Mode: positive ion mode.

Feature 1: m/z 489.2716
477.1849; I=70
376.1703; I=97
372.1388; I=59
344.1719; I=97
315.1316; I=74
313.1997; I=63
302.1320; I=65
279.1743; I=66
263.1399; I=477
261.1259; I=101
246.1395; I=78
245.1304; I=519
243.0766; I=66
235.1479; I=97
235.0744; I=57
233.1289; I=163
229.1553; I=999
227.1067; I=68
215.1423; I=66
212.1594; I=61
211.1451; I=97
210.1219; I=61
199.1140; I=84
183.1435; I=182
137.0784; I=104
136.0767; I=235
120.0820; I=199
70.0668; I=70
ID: Best ion formula, uncertain: C25H37N4O6+. A better scan would help confirm this. It comes off at 2.6 min.
Assigned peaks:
m/z 70.0668 C4H8N+
m/z 120.0820 C8H10N+
m/z 136.0767 C8H10NO+
m/z 199.1140 C14H15O+
m/z 210.1219 C10H16N3O2+
m/z 211.1451 C11H19N2O2+
m/z 215.1423 C15H19O+
m/z 227.1067 C15H15O2+
m/z 229.1553 C11H21N2O3+
m/z 233.1289 C13H17N2O2+
m/z 235.0744 C16H11O2+
m/z 235.1479 C18H19+
m/z 243.0766 C13H11N2O3+
m/z 279.1743 C20H23O+
m/z 302.1320 C12H20N3O6+
Candidates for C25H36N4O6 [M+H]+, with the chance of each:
CC(C)CC(N)C(=O)N1CCCC1C(=O)NC(Cc1ccc(O)cc1)C(=O)N1CCCC1C(=O)O 0.21
CCC(C)C(N)C(=O)N1CCCC1C(=O)NC(Cc1ccc(O)cc1)C(=O)N1CCCC1C(=O)O (in silico) 0.03
something else 0.76

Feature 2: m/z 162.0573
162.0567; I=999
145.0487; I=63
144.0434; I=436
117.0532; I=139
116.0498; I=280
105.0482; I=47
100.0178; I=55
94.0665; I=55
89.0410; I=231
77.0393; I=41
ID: Best ion formula, uncertain: C6H12NO2S+. A better scan would help confirm this. It comes off at 2.5 min.

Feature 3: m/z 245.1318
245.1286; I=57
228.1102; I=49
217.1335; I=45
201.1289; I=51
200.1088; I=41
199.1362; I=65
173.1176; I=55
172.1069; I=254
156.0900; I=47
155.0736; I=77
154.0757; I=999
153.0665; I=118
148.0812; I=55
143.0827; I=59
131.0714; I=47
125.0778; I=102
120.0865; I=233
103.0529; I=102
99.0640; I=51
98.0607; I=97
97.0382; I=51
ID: Best ion formula, uncertain: C14H17N2O2+. A better scan would help confirm this. Some main peaks are unassigned, so the spectrum may be mixed. It comes off at 2.5 min.

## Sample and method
Organism or sample type: Pseudomonas aeruginosa
Acquired on: microTOF LC
This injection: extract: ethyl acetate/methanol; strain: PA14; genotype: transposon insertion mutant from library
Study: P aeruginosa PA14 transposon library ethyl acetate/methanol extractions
Keywords: proteomics
